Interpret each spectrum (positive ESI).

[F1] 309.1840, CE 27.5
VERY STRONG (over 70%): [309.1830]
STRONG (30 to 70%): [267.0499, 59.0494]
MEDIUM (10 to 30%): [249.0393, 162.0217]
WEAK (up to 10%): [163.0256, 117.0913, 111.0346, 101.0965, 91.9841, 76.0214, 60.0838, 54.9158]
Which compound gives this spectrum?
By mass alone: 117.0913 C6H13O2+, 101.0965 C6H13O+, 59.0494 C3H7O+. No formula scored well. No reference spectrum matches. Retention time: 241 s.

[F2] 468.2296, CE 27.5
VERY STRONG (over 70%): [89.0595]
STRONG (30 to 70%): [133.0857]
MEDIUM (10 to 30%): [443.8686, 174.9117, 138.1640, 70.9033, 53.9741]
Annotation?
By mass alone: 133.0857 C6H13O3+, 89.0595 C4H9O2+. Often a marker: 133.0857 (polyethylene glycol unit), 89.0595 (polyethylene glycol unit); isomers are possible. No formula scored well. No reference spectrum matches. Retention time: 240 s.

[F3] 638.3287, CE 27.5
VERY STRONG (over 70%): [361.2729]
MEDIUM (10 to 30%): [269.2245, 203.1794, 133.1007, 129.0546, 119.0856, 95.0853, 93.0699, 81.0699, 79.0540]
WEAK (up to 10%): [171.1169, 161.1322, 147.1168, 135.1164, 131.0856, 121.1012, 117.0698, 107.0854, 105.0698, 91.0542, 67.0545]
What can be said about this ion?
A weak lead: LPI 20:4, C29H49O12P, [M+NH4]+. Estimated probability 0.52. Retention time: 274 s.
Annotated peaks: 67.0545 C5H7+ | 79.0540 C6H7+ | 81.0699 C6H9+ | 91.0542 C7H7+ | 93.0699 C7H9+ | 95.0853 C7H11+ | 105.0698 C8H9+ | 107.0854 C8H11+ | 117.0698 C9H9+ | 119.0856 C9H11+ | 121.1012 C9H13+ | 129.0546 C6H9O3+ | 131.0856 C10H11+ | 133.1007 C10H13+ | 135.1164 C10H15+ | 147.1168 C11H15+ | 161.1322 C12H17+ | 171.1169 C13H15+ | 203.1794 C15H23+ | 361.2729 C23H37O3+

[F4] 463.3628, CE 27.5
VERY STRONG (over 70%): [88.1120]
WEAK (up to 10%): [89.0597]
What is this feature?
By mass alone: 89.0597 C4H9O2+, 88.1120 C5H14N+. Candidate ion formulas, none certain: C26H47N4O3+ (score 0.52, explains 58%). If right, neutral C26H46N4O3, [M+H]+. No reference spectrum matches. The spectrum may be mixed. Retention time: 245 s.

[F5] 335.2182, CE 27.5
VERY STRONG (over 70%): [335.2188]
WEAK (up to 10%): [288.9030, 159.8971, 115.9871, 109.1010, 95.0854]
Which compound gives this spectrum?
Tentative composition C18H32NaO4+. Estimated probability 0.52. Retention time: 245 s.
Annotated peaks: 95.0854 C7H11+ | 109.1010 C8H13+ | 335.2188 C18H32NaO4+ (precursor)

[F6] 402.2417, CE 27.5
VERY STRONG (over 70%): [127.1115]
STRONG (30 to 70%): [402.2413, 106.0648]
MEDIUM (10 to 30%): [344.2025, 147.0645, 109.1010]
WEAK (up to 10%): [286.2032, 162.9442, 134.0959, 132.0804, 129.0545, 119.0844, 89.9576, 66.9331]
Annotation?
By mass alone: 134.0959 C9H12N+, 132.0804 C9H10N+, 129.0545 C6H9O3+, 127.1115 C8H15O+, 109.1010 C8H13+, 106.0648 C7H8N+. Candidate ion formulas, none certain: C19H36N3O4S+ (score 0.32, explains 72%). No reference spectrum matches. Retention time: 239 s.

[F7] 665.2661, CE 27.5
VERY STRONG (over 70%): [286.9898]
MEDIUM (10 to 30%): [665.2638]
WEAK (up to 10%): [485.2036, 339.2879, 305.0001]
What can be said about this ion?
Candidate ion formulas, none certain: C33H42N2NaO11+ (score 0.72, explains 76%). If right, neutral C33H42N2O11, [M+Na]+. Under C33H42N2NaO11+: assigned ions: 485.2036 C27H30N2NaO5+, 305.0001 C10H6N2NaO8+. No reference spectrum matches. Retention time: 265 s.

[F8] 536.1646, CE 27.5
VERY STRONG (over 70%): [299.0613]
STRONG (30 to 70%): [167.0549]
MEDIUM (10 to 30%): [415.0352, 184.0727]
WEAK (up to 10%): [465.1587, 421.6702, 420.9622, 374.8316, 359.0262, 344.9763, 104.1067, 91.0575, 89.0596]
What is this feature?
Likely siloxane background ion. Estimated probability 0.95. Retention time: 267 s.

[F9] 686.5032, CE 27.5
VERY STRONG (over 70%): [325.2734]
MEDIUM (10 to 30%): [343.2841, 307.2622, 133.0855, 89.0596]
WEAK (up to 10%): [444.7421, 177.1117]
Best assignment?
Tentative composition C34H72NO12+. This spectrum alone may not be enough to confirm it. Estimated probability 0.72. Retention time: 262 s.
Candidates for C34H68O12 [M+NH4]+, with the chance of each: CCCCCCCCCCCCCCOCCOCCOCCOCCOCCOCCOCCOCCOCCOCC(=O)O, p=39% | other, p=61%
Annotated peaks: 89.0596 C4H9O2+ | 133.0855 C6H13O3+ | 177.1117 C8H17O4+ | 307.2622 C20H35O2+ | 325.2734 C20H37O3+ | 343.2841 C20H39O4+

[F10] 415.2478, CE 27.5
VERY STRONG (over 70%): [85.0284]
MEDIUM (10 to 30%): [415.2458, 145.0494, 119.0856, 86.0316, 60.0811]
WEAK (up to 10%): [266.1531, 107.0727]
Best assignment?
By mass alone: 145.0494 C6H9O4+, 119.0856 C9H11+, 85.0284 C4H5O2+, 60.0811 C3H10N+. Often a marker: 85.0284 (the acylcarnitine marker); isomers are possible. No formula scored well. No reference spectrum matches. The spectrum may be mixed. Retention time: 240 s.

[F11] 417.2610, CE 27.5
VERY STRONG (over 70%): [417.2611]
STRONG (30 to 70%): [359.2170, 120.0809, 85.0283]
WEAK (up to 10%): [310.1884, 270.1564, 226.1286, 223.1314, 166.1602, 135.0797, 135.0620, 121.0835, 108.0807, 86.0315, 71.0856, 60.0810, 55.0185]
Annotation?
The ion is C28H34NO2+. Class: Steroids and steroid derivatives. What was isolated is the M+1 isotope of that ion. Estimated probability 0.98. Retention time: 248 s.

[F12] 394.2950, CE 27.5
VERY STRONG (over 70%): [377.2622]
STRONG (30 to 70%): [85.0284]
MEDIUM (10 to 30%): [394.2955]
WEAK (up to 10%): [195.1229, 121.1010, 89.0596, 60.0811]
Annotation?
By mass alone: 121.1010 C9H13+, 89.0596 C4H9O2+, 85.0284 C4H5O2+, 60.0811 C3H10N+. Often a marker: 85.0284 (the acylcarnitine marker); isomers are possible. No formula scored well. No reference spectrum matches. Retention time: 239 s.

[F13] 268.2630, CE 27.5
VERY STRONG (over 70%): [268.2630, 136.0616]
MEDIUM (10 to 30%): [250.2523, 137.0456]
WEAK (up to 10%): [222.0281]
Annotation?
Losses from the precursor: H2O to 250.2523. No formula scored well. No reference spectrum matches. Retention time: 292 s.

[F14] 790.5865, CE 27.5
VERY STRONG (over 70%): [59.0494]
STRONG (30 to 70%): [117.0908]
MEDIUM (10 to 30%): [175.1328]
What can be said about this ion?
Likely CC(O)COC(C)COC(C)COC(C)COC(C)COC(C)COC(C)COC(C)COC(C)COC(C)COC(C)COC(C)COC(C)CO (C39H80O14, [M+NH4]+). Class: Organooxygen compounds. Estimated probability 0.76. Retention time: 286 s.
Candidates for C39H80O14 [M+NH4]+, with the chance of each: CC(O)COC(C)COC(C)COC(C)COC(C)COC(C)COC(C)COC(C)COC(C)COC(C)COC(C)COC(C)COC(C)CO, p=76% | other, p=24%
Annotated peaks: 59.0494 C3H7O+ | 117.0908 C6H13O2+ | 175.1328 C9H19O3+

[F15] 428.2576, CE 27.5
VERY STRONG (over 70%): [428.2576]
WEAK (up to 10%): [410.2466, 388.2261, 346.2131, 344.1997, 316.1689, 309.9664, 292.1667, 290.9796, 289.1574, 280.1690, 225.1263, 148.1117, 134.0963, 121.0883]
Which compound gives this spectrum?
Tentative composition C29H34NO2+. This spectrum alone may not be enough to confirm it. Estimated probability 0.74. Retention time: 246 s.
Annotated peaks: 121.0883 C8H11N+• | 134.0963 C9H12N+ | 148.1117 C10H14N+ | 225.1263 C16H17O+ | 280.1690 C19H22NO+ | 289.1574 C21H21O+ | 316.1689 C22H22NO+ | 344.1997 C24H26NO+ | 388.2261 C26H30NO2+ | 410.2466 C29H32NO+ | 428.2576 C29H34NO2+ (precursor)

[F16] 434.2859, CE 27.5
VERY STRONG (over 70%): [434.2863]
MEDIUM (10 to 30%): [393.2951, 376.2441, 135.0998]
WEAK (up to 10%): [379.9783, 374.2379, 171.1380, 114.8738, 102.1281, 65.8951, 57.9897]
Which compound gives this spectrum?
Tentative composition C23H41NNaO5+. Another ion of the same compound would help confirm this. Retention time: 242 s.

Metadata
Mass spectrometer: Thermo Q Exactive Orbitrap
Study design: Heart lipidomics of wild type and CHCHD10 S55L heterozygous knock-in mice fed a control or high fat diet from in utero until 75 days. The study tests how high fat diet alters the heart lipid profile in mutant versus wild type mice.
Run type: pooled QC
Method: positive mode
Sample: chromatography: Reversed phase; Imtakt Cadenza CD-C18 (150 x 2.1mm, 3um); treatment: Control Diet; genotype: CHCHD10 S55L Het
Title: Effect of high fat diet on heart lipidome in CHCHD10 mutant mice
